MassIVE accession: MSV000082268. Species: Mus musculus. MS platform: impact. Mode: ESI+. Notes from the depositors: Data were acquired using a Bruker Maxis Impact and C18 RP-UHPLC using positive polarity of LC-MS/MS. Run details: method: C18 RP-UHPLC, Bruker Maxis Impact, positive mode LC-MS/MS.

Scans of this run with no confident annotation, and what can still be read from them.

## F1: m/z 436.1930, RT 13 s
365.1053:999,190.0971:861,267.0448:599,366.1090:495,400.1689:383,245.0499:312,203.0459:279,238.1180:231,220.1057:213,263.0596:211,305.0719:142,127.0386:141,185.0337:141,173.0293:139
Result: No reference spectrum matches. No formula scored well. Precursor loses 2 H2O to 400.1689.

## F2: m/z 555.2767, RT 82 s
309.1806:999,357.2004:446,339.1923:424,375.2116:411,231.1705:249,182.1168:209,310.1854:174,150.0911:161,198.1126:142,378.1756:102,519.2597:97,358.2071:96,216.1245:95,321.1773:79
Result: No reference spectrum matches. No formula scored well. Precursor loses C6H12O6 to 375.2116, C12H20O10 to 231.1705.

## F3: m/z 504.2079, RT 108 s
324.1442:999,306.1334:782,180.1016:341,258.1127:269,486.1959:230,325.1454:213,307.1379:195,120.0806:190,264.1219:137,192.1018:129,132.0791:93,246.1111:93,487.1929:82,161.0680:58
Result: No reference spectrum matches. Formula candidates: C26H34NO7S+ 0.13. Precursor loses H2O to 486.1959, C6H12O6 to 324.1442, C12H20O10 to 180.1016. Fragments with one fitting formula: 120.0806 C8H10N+. Commonly read as 120.0806 (phenylalanine immonium), though other structures fit.

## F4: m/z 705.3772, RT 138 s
705.3758:999 "C29H53N8O12+ (precursor)",200.1386:916 "C9H18N3O2+",228.1332:769 "C10H18N3O3+",329.1801:551,312.1549:528,183.1122:463 "C9H15N2O2+",687.3668:393 "C29H51N8O11+",499.2527:365,482.2330:339,171.0766:311 "C7H11N2O3+",272.1242:293,311.1706:282,588.3024:270,481.2425:256
Result: Ion C29H53N8O12+, likely [M+H]+ of C29H52N8O12; structure open.

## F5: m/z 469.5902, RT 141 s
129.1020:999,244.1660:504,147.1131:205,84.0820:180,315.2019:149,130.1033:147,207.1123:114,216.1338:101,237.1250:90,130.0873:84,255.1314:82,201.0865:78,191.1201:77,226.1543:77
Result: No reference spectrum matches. No formula scored well.

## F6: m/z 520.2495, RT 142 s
484.2279:999 "C22H34N3O9+",436.2069:390 "C21H30N3O7+",232.1176:374 "C10H18NO5+",214.1075:300 "C10H16NO4+",485.2313:292,466.2184:146 "C22H32N3O8+",448.2084:129 "C22H30N3O7+",196.0968:127 "C10H14NO3+",325.1363:106,339.1549:102 "C16H23N2O6+",437.2113:102,199.1070:99 "C9H15N2O3+",277.1178:85 "C14H17N2O4+",358.1991:79
Result: Tentative composition C22H38N3O11+.

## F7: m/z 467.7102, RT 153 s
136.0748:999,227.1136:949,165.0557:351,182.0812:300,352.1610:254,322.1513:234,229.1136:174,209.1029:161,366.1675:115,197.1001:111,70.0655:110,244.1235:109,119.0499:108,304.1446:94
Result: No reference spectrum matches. No formula scored well. Fragments with one fitting formula: 70.0655 C4H8N+.

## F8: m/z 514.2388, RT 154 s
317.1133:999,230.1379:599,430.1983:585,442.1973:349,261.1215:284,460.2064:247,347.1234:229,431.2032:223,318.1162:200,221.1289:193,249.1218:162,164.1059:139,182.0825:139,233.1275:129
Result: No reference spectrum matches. No formula scored well. Precursor loses 3 H2O to 460.2064.

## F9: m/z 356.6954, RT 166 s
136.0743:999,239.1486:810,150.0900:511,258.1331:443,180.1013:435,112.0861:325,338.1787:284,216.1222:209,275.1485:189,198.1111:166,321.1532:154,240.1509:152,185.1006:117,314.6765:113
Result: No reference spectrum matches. No formula scored well.

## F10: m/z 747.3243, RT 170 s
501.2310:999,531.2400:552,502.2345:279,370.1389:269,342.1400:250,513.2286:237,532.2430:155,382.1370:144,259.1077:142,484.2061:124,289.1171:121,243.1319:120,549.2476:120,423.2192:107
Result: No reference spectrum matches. Formula candidates: C39H47N4O11+ 0.13. Precursor loses C12H20O10 to 423.2192.

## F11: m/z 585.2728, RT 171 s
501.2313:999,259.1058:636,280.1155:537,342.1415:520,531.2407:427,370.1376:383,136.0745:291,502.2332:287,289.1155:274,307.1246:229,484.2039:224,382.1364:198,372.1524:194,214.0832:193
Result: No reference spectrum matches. No formula scored well. Precursor loses 3 H2O to 531.2407.

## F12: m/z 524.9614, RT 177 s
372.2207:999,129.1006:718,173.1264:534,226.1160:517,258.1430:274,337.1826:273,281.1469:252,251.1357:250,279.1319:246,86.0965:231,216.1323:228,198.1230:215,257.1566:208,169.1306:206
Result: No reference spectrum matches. No formula scored well. Fragments with one fitting formula: 86.0965 C5H12N+. Commonly read as 86.0965 (leucine or isoleucine immonium), though other structures fit.

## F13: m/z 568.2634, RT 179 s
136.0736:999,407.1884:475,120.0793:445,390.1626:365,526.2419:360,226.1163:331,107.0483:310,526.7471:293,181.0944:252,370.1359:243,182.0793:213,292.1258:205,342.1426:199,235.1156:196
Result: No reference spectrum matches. No formula scored well.

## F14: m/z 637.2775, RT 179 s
350.1669:999,217.0800:509,253.1158:389,185.0898:373 "C6H11N5O2+•",351.1710:222,157.0942:185,421.2053:149,288.1155:146 "C6H18N5O8+",189.0869:142,70.0654:137 "C4H8N+",169.0941:115,332.1547:103,391.1643:102 "C11H27N4O11+",110.0722:95
Result: Tentative composition C28H41N6O11+. This scan alone may not settle the call.

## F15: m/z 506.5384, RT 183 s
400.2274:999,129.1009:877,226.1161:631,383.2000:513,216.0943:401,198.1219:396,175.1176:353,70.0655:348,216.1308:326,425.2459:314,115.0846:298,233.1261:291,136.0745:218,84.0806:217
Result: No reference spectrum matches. No formula scored well. Fragments with one fitting formula: 84.0806 C5H10N+, 70.0655 C4H8N+. Commonly read as 84.0806 (lysine or pipecolate immonium), 70.0655 (proline immonium), though other structures fit.

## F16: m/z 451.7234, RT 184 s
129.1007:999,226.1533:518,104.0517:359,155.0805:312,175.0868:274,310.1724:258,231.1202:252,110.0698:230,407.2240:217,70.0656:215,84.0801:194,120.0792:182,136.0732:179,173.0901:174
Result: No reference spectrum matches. No formula scored well. Fragments with one fitting formula: 84.0801 C5H10N+, 70.0656 C4H8N+. Commonly read as 84.0801 (lysine or pipecolate immonium), 70.0656 (proline immonium), though other structures fit.

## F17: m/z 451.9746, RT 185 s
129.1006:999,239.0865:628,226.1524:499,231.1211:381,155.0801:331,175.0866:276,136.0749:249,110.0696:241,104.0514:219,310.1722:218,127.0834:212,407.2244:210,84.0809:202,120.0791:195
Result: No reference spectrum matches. No formula scored well. Fragments with one fitting formula: 84.0809 C5H10N+. Commonly read as 84.0809 (lysine or pipecolate immonium), though other structures fit.

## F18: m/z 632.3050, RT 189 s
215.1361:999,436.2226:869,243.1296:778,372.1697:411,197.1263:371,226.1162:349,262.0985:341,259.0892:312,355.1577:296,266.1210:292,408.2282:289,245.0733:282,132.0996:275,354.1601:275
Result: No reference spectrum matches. No formula scored well.

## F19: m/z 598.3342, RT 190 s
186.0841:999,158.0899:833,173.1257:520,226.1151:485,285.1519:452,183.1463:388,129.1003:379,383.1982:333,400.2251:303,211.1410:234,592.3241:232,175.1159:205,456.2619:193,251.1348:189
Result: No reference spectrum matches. No formula scored well.

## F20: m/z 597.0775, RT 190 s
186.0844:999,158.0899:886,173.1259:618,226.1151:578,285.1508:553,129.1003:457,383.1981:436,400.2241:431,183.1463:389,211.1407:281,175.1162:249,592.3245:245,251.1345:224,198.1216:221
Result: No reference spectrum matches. No formula scored well.

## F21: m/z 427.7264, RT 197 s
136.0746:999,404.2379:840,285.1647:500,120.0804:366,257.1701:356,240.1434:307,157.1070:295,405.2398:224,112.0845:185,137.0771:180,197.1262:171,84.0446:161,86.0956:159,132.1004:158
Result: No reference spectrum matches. No formula scored well. Fragments with one fitting formula: 120.0804 C8H10N+, 86.0956 C5H12N+, 84.0446 C4H6NO+. Commonly read as 120.0804 (phenylalanine immonium), 86.0956 (leucine or isoleucine immonium), 84.0446 (glutamate or glutamine fragment), though other structures fit.

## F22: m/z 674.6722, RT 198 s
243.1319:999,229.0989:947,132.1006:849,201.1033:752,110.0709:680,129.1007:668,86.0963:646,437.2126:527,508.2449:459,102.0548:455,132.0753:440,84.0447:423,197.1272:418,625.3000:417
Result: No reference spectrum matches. No formula scored well. Fragments with one fitting formula: 102.0548 C4H8NO2+, 86.0963 C5H12N+, 84.0447 C4H6NO+. Commonly read as 86.0963 (leucine or isoleucine immonium), 84.0447 (glutamate or glutamine fragment), though other structures fit.

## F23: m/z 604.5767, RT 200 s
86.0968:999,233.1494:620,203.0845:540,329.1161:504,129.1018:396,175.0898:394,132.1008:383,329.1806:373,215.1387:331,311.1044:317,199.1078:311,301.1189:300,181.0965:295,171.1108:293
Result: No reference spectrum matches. No formula scored well. Fragments with one fitting formula: 86.0968 C5H12N+. Commonly read as 86.0968 (leucine or isoleucine immonium), though other structures fit.

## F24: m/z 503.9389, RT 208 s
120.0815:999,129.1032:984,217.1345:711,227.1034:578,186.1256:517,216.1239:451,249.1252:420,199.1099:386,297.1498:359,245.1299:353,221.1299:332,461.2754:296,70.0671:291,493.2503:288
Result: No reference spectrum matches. No formula scored well. Fragments with one fitting formula: 129.1032 C6H13N2O+, 120.0815 C8H10N+. Commonly read as 120.0815 (phenylalanine immonium), though other structures fit.

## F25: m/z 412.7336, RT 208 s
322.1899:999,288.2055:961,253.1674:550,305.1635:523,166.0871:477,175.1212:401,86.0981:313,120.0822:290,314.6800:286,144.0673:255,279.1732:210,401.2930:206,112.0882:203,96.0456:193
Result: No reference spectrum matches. No formula scored well. Fragments with one fitting formula: 166.0871 C9H12NO2+.

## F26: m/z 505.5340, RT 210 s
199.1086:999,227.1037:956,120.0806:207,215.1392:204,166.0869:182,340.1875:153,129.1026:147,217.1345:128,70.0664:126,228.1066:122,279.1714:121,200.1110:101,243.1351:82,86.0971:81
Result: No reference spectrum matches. No formula scored well. Fragments with one fitting formula: 129.1026 C6H13N2O+, 120.0806 C8H10N+, 86.0971 C5H12N+. Commonly read as 120.0806 (phenylalanine immonium), though other structures fit.

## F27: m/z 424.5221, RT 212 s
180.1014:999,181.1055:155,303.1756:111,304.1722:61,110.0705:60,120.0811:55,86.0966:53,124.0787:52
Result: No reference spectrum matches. No formula scored well. Fragments with one fitting formula: 120.0811 C8H10N+, 86.0966 C5H12N+.

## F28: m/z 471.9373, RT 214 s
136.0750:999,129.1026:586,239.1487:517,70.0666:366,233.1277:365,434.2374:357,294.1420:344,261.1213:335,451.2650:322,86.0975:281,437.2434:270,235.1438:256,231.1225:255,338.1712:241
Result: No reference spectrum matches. No formula scored well. Fragments with one fitting formula: 129.1026 C6H13N2O+.

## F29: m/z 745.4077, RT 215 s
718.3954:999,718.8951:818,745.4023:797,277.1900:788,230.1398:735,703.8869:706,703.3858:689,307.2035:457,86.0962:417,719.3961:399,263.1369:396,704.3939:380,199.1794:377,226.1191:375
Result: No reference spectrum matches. No formula scored well. Precursor loses HCN to 718.3954. Fragments with one fitting formula: 86.0962 C5H12N+. Commonly read as 86.0962 (leucine or isoleucine immonium), though other structures fit.
